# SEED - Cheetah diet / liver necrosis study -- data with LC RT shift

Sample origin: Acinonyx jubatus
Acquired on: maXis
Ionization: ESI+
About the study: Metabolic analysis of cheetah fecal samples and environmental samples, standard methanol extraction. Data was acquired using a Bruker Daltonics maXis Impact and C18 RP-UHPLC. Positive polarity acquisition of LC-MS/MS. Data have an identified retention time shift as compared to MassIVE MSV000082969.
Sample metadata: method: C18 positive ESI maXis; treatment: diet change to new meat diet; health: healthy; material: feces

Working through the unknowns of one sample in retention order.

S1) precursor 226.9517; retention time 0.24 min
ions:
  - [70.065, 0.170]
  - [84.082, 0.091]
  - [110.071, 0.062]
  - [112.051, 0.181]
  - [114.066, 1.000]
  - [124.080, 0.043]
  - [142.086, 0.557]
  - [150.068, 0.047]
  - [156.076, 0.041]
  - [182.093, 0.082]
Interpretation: Likely inorganic or metal-containing ion. This scan alone may not settle the call. Confidence 0.78.

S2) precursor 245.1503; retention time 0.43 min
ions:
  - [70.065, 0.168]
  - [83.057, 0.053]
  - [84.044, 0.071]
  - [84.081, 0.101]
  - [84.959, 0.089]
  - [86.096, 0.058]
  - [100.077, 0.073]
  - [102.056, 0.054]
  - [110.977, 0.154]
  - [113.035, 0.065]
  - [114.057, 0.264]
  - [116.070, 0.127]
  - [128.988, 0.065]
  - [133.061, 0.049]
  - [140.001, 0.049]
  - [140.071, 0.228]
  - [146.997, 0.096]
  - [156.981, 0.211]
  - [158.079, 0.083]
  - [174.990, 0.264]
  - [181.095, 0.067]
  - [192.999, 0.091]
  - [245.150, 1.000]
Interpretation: The ion is C11H21N2O4+. This scan alone may not settle the call.

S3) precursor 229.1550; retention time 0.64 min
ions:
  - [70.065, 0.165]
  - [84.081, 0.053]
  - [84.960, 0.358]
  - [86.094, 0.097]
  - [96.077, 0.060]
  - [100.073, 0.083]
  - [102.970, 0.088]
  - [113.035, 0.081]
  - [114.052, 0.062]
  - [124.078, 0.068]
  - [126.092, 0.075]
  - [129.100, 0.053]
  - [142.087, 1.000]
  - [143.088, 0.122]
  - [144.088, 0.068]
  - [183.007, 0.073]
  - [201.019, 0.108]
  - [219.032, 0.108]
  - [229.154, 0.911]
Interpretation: The ion is C11H21N2O3+. This scan alone may not settle the call. Confidence 0.96.
Peak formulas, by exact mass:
  70.065 = C4H8N+ (loss of C7H13NO3)
  84.081 = C5H10N+ (loss of C6H11NO3)
  113.035 = C4H5N2O2+ (loss of C7H16O)
  142.087 = C7H12NO2+ (loss of C4H9NO)
  229.154 = precursor
Candidates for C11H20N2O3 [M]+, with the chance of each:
  Tmap, CC(C(=O)N1CCCC1C(=O)[O-])[N+](C)(C)C, p=25%
  none of these, p=75%

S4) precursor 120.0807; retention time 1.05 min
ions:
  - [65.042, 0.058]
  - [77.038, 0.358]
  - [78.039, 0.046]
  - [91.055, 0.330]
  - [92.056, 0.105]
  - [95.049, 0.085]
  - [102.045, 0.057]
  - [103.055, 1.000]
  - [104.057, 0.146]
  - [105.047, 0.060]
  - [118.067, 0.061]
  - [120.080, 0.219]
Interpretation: The ion is C8H10N+. This scan alone may not settle the call. Confidence 0.98.
Peak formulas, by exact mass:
  77.038 = C6H5+ (loss of C2H5N)
  91.055 = C7H7+ (loss of CH3N)
  103.055 = C8H7+ (loss of NH3)
  120.080 = precursor

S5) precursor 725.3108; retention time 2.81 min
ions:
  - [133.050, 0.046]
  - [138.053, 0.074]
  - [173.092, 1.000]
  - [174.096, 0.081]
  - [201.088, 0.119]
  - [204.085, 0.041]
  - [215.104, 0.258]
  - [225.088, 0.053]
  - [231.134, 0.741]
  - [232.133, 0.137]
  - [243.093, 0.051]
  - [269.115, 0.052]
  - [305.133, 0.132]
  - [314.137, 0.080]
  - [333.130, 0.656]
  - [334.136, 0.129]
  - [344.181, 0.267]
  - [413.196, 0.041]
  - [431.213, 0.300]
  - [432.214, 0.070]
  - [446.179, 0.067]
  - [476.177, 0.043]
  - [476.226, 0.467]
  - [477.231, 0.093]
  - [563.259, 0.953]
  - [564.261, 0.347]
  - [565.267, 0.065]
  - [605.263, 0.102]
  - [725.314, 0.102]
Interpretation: Best ion formula, uncertain: C29H49N4O17+. Confidence 0.71.
Peak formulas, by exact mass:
  173.092 = C7H13N2O3+
  201.088 = C8H13N2O4+
  215.104 = C12H13N3O+•
  225.088 = C10H13N2O4+
  231.134 = C10H19N2O4+
  232.133 = C14H18NO2+
  243.093 = C5H15N4O7+
  333.130 = C13H21N2O8+
  344.181 = C15H26N3O6+
  476.177 = C20H30NO12+
  476.226 = C20H34N3O10+
  725.314 = precursor

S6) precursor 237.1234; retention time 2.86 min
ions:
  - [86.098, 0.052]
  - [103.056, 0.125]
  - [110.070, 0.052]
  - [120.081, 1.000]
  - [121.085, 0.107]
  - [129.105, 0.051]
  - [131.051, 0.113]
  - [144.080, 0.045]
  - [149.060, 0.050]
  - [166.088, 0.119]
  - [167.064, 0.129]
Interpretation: Ion C12H17N2O3+, likely [M+H]+ of C12H16N2O3; structure open. Likely class: Carboxylic acids and derivatives. This scan alone may not settle the call. Confidence 0.90.
Peak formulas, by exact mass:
  120.081 = C8H10N+ (loss of C4H7NO3)
  149.060 = C9H9O2+ (loss of C3H8N2O)
Candidates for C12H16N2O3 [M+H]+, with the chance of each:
  Ala-phe, CC(N)C(=O)NC(Cc1ccccc1)C(=O)O, p=15%
  none of these, p=85%

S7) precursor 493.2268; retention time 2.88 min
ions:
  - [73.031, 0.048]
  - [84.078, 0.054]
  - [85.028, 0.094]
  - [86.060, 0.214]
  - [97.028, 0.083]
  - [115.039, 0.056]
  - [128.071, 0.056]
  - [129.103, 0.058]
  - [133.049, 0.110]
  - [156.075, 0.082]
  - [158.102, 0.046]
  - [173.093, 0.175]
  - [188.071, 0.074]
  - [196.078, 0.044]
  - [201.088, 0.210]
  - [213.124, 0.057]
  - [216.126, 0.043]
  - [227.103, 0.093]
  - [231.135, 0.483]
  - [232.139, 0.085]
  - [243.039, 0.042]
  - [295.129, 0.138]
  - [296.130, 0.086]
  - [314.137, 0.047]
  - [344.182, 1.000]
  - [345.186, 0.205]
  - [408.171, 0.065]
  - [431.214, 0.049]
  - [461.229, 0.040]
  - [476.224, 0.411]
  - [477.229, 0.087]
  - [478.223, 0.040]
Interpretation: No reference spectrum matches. Formula: undetermined. Fragments with one fitting formula: 128.071 C6H10NO2+, 115.039 C5H7O3+, 86.060 C4H8NO+, 85.028 C4H5O2+.

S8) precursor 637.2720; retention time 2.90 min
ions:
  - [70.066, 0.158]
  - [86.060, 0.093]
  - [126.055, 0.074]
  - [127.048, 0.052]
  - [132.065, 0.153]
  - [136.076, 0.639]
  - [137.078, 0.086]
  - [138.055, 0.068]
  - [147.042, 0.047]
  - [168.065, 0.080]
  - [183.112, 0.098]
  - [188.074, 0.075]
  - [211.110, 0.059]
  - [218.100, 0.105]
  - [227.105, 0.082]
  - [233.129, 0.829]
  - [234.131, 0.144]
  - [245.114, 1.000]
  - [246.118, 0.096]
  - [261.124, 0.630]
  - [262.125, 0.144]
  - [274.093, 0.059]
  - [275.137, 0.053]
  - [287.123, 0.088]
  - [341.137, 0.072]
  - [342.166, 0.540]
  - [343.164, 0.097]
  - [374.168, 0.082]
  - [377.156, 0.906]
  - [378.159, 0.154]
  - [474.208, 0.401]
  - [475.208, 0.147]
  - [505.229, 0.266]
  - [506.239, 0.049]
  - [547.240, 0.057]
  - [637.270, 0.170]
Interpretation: Ion C29H41N4O12+, likely [M+H]+ of C29H40N4O12; structure open. Likely class: Carboxylic acids and derivatives. Confidence 0.74.
Peak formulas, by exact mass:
  70.066 = C4H8N+
  86.060 = C4H8NO+
  126.055 = C6H8NO2+
  132.065 = C5H10NO3+
  136.076 = C8H10NO+
  138.055 = C7H8NO2+
  168.065 = C8H10NO3+
  183.112 = C9H15N2O2+
  233.129 = C13H17N2O2+
  245.114 = C10H17N2O5+
  261.124 = C14H17N2O3+
  274.093 = C11H16NO7+
  287.123 = C12H19N2O6+
  341.137 = C20H21O5+
  342.166 = C15H24N3O6+
  343.164 = C19H23N2O4+
  377.156 = C15H25N2O9+
  474.208 = C20H32N3O10+ (loss of C9H9NO2)
  475.208 = C24H31N2O8+ (loss of C5H10N2O4)
  505.229 = C24H33N4O8+ (loss of C5H8O4)
  506.239 = C26H36NO9+ (loss of C3H5N3O3)
  547.240 = C26H35N4O9+ (loss of C3H6O3)
  637.270 = precursor

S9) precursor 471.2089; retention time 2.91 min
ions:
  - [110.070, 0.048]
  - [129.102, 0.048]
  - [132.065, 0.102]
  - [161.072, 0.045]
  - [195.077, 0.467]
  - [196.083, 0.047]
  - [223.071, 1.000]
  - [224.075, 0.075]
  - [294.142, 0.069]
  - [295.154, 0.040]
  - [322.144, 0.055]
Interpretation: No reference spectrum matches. Formula candidates: C20H31N4O9+, score 0.09. Fragments with one fitting formula: 132.065 C5H10NO3+.

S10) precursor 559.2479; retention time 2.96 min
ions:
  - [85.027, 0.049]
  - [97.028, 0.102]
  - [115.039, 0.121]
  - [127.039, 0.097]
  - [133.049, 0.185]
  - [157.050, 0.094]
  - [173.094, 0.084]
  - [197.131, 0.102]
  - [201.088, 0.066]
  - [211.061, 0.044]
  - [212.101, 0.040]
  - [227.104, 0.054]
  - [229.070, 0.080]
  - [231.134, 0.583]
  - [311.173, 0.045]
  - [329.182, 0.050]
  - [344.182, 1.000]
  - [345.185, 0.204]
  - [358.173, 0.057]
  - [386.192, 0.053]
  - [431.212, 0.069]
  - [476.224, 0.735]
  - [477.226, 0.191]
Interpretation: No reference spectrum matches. Formula: undetermined. Fragments with one fitting formula: 127.039 C6H7O3+, 115.039 C5H7O3+, 97.028 C5H5O2+.

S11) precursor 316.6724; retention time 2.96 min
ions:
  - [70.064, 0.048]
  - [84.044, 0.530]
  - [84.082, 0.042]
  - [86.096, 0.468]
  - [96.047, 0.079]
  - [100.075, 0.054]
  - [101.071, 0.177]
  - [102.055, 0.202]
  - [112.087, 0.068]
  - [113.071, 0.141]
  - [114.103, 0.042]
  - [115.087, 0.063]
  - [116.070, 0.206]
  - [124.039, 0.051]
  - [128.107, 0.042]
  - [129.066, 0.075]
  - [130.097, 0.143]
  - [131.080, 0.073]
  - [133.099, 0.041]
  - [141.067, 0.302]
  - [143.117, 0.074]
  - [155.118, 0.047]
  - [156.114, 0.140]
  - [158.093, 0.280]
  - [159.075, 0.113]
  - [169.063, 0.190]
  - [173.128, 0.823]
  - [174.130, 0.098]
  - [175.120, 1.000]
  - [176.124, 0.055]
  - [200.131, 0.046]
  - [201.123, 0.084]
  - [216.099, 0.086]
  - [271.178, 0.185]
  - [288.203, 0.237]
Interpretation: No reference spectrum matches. Formula: undetermined. Fragments with one fitting formula: 116.070 C5H10NO2+, 115.087 C5H11N2O+, 113.071 C5H9N2O+, 102.055 C4H8NO2+, 101.071 C4H9N2O+, 86.096 C5H12N+, 84.044 C4H6NO+. Often a marker: 86.096 (leucine or isoleucine immonium), 84.044 (glutamate or glutamine fragment); isomers are possible.

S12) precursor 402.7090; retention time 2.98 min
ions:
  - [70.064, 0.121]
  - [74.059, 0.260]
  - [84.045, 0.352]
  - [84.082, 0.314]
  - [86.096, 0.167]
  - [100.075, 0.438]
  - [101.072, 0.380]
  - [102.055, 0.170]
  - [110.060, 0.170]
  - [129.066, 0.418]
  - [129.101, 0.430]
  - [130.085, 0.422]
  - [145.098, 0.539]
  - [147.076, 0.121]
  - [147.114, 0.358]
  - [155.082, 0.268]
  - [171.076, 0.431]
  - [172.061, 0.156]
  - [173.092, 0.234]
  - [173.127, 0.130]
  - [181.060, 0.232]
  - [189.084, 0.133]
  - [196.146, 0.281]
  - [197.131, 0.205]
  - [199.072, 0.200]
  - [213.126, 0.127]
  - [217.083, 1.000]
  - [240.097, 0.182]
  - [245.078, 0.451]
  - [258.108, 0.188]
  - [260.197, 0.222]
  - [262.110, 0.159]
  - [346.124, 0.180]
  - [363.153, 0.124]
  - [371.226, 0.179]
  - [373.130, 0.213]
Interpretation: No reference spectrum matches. Formula: undetermined. Fragments with one fitting formula: 173.092 C7H13N2O3+, 171.076 C7H11N2O3+, 155.082 C7H11N2O2+, 147.076 C5H11N2O3+, 129.066 C5H9N2O2+, 102.055 C4H8NO2+, 101.072 C4H9N2O+, 86.096 C5H12N+, 84.082 C5H10N+, 84.045 C4H6NO+, 70.064 C4H8N+. Often a marker: 86.096 (leucine or isoleucine immonium), 84.082 (lysine or pipecolate immonium), 84.045 (glutamate or glutamine fragment); isomers are possible.

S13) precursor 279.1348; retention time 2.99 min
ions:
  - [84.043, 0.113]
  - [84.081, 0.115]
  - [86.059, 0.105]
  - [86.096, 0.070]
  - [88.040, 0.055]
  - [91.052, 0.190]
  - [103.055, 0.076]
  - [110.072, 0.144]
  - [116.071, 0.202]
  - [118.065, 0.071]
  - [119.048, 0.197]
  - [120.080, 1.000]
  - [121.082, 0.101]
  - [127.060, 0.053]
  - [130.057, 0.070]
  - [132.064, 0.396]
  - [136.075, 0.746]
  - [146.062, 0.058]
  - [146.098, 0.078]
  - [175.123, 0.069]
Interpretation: [M+H]+ of C14H18N2O4; a weak lead is tyrosyl-proline, NC(Cc1ccc(O)cc1)C(=O)N1CCCC1C(=O)O or something close to it. Likely class: Carboxylic acids and derivatives. Confidence 0.53.
Peak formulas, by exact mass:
  84.043 = C4H6NO+ (loss of C10H13NO3)
  84.081 = C5H10N+ (loss of C9H9NO4)
  86.059 = C4H8NO+ (loss of C10H11NO3)
  86.096 = C5H12N+ (loss of C9H7NO4)
  103.055 = C8H7+ (loss of C6H12N2O4)
  116.071 = C5H10NO2+ (loss of C9H9NO2)
  118.065 = C8H8N+ (loss of C6H11NO4)
  119.048 = C8H7O+ (loss of C6H12N2O3)
  120.080 = C8H10N+ (loss of C6H9NO4)
  136.075 = C8H10NO+ (loss of C6H9NO3)
  175.123 = C11H15N2+ (loss of C3H4O4)
Candidates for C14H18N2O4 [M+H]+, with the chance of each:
  tyrosyl-proline, NC(Cc1ccc(O)cc1)C(=O)N1CCCC1C(=O)O, p=53%
  NC(Cc1ccccc1)C(=O)N1CC(O)CC1C(=O)O, p=4%
  none of these, p=43%

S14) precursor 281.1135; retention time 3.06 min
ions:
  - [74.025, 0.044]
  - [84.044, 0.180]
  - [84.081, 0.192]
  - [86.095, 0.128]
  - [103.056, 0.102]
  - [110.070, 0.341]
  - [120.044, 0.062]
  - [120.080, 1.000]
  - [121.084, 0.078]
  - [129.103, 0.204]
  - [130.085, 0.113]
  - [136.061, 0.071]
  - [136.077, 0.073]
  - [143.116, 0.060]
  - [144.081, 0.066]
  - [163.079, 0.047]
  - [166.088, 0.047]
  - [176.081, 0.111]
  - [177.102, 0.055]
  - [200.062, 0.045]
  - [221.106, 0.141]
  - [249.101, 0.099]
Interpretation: Ion C13H17N2O5+, likely [M+H]+ of C13H16N2O5; structure open. This scan alone may not settle the call. Confidence 0.92.
Peak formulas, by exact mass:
  84.044 = C4H6NO+ (loss of C9H11NO4)
  84.081 = C5H10N+ (loss of C8H7NO5)
  86.095 = C5H12N+ (loss of C8H5NO5)
  120.044 = C7H6NO+ (loss of C6H11NO4)
  120.080 = C8H10N+ (loss of C5H7NO5)
  136.061 = C4H10NO4+ (loss of C9H7NO)
  144.081 = C10H10N+ (loss of C3H7NO5)
  177.102 = C10H13N2O+ (loss of C3H4O4)
Candidates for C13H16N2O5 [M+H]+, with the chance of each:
  beta-aspartyl-phenylalanine, NC(CC(=O)NC(Cc1ccccc1)C(=O)O)C(=O)O, p=48%
  Asp-Phe, NC(CC(=O)O)C(=O)NC(Cc1ccccc1)C(=O)O, p=5%
  none of these, p=47%

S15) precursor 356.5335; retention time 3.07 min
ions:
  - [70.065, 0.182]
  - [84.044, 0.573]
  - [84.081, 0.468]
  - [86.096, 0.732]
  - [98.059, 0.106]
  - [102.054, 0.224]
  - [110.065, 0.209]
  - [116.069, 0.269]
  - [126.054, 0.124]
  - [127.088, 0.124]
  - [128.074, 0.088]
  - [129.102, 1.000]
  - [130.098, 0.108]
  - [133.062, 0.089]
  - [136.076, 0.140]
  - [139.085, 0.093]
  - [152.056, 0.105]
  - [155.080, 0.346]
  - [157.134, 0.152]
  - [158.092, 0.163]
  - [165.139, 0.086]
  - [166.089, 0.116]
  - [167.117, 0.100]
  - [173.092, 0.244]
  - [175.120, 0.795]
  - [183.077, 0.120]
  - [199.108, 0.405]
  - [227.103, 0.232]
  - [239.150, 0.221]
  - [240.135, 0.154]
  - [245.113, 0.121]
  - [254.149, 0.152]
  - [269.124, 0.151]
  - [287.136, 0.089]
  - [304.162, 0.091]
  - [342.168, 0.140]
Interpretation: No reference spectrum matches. Formula: undetermined. Fragments with one fitting formula: 136.076 C8H10NO+, 129.102 C6H13N2O+, 86.096 C5H12N+, 84.081 C5H10N+, 84.044 C4H6NO+, 70.065 C4H8N+. Often a marker: 86.096 (leucine or isoleucine immonium), 84.081 (lysine or pipecolate immonium), 84.044 (glutamate or glutamine fragment); isomers are possible.
